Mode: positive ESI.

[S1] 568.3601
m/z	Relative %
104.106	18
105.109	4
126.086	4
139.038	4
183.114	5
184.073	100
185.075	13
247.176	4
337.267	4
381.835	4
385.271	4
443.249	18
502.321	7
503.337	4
Ion formula probably C27H55NO9P+. Confidence 0.53. It comes off at 361 s.
Peak formulas, by exact mass: 104.106 C5H14NO+; 183.114 C7H20O3P+; 184.073 C5H15NO4P+

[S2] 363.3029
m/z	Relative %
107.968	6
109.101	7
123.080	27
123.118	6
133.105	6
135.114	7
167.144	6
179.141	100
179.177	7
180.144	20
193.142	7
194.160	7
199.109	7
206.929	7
Ion formula probably C27H39+. The call may need more than this one scan. Much of the strong signal is not assigned to this ion. It comes off at 482 s.

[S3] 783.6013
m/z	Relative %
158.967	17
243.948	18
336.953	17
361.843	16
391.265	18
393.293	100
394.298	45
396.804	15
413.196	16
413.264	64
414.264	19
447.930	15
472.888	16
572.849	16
Ion formula probably C44H84N2O7P+. Another ion of the same compound would help confirm this. It comes off at 558 s.

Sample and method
Sample origin: Acropora yongei
Acquired on: maXis
Method: C18 UPLC, positive ESI, maXis Q-TOF
Material: coral tissue extract
Extract: 70% methanol
Data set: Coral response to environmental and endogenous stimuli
Keywords: coral, bleaching, growth, ontogeny
